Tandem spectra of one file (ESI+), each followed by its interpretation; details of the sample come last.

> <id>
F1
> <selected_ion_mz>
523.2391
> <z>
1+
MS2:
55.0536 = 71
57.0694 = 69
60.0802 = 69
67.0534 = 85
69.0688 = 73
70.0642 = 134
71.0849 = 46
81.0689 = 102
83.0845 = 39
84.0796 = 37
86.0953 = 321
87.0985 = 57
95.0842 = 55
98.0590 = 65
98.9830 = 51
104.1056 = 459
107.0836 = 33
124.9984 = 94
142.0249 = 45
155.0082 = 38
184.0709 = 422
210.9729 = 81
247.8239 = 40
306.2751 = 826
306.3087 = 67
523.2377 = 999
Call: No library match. No confident formula. By mass alone: 71.0849 C5H11+, 60.0802 C3H10N+, 57.0694 C4H9+, 55.0536 C4H7+. Elutes at 509 s.

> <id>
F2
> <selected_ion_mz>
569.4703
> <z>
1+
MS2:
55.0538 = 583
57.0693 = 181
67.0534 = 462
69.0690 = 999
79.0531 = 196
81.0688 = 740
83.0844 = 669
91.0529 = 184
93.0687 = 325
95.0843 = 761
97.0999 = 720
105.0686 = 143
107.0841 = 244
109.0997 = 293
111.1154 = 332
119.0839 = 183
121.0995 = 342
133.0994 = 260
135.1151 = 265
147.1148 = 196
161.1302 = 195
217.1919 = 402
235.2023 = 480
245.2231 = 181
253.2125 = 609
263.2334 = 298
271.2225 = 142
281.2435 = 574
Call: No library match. No confident formula. By mass alone: 57.0693 C4H9+, 55.0538 C4H7+. Elutes at 509 s.

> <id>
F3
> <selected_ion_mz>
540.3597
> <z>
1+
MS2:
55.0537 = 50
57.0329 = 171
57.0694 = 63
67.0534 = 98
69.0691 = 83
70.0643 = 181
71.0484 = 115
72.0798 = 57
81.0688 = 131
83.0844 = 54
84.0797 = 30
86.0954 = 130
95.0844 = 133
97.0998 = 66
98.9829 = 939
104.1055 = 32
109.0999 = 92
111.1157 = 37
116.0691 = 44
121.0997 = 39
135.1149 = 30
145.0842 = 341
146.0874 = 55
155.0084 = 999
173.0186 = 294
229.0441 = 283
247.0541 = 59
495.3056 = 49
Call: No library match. No confident formula. By mass alone: 69.0691 C5H9+, 57.0694 C4H9+, 57.0329 C3H5O+, 55.0537 C4H7+. Elutes at 508 s.

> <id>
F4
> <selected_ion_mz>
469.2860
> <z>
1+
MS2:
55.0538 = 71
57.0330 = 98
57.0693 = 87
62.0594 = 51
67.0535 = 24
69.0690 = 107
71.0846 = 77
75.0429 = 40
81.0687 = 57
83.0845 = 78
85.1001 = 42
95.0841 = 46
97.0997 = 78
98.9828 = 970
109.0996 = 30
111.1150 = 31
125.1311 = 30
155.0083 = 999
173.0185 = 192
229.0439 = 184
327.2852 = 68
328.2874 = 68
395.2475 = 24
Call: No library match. No confident formula. By mass alone: 62.0594 C2H8NO+, 57.0693 C4H9+, 57.0330 C3H5O+, 55.0538 C4H7+. Elutes at 508 s.

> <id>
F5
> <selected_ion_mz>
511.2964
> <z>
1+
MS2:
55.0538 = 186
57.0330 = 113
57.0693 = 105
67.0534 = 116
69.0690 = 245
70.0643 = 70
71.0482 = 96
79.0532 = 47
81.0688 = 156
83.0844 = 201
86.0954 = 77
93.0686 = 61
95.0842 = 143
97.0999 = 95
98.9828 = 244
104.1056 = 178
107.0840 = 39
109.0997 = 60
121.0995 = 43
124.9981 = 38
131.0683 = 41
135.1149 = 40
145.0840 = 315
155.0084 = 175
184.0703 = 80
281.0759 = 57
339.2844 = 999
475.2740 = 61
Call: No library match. No confident formula. By mass alone: 57.0693 C4H9+, 57.0330 C3H5O+, 55.0538 C4H7+. Elutes at 507 s.

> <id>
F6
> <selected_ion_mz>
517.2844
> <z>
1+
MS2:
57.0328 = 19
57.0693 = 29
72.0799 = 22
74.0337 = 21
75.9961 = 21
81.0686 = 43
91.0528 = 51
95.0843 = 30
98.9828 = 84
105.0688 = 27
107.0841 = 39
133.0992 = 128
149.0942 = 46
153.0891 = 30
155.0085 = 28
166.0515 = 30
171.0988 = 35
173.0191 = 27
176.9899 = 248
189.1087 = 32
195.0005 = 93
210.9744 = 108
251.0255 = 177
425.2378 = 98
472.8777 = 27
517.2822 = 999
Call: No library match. No confident formula. By mass alone: 57.0693 C4H9+, 57.0328 C3H5O+. Elutes at 508 s.

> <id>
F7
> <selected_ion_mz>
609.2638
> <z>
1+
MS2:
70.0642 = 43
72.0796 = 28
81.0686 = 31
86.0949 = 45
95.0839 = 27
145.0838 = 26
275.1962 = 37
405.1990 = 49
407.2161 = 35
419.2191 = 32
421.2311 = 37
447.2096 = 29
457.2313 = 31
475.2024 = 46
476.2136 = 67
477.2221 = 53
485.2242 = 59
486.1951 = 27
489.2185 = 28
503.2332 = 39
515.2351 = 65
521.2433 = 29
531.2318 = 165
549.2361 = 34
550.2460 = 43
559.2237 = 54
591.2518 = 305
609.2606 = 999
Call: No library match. Tentative formulas, best first: C33H41N2O7S+ 0.51. The first would be C33H40N2O7S as [M+H]+. If C33H41N2O7S+: main product ions: 591.2518 C33H39N2O6S+, 559.2237 C32H35N2O5S+, 531.2318 C31H35N2O4S+, 521.2433 C33H33N2O4+, 515.2351 C31H35N2O3S+, 503.2332 C33H31N2O3+, 486.1951 C26H32NO6S+, 485.2242 C30H33N2O2S+, 477.2221 C28H33N2O3S+, 475.2024 C31H27N2O3+, 447.2096 C27H31N2O2S+, 421.2311 C26H33N2OS+, 405.1990 C25H29N2OS+, 275.1962 C13H27N2O4+, 70.0642 C4H8N+. Losses from the precursor: H2O to 591.2518, C5H8O4 to 477.2221. Elutes at 508 s.

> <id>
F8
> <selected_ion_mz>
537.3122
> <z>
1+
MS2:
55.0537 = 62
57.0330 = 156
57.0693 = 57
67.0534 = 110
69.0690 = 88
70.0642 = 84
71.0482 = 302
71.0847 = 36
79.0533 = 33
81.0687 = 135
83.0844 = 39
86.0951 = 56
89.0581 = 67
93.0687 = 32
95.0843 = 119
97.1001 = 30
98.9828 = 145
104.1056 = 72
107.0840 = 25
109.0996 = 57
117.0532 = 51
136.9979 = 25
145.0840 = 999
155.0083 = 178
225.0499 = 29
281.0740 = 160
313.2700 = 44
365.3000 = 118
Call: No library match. No confident formula. By mass alone: 57.0693 C4H9+, 57.0330 C3H5O+, 55.0537 C4H7+. Elutes at 509 s.

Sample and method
Sample origin: Mus musculus
Mass spectrometer: Q Exactive
Material: feces
Method: Q Exactive
Strain: C57BL/6J
Study: Hyperglycemic Gut Antibiotic Resilience
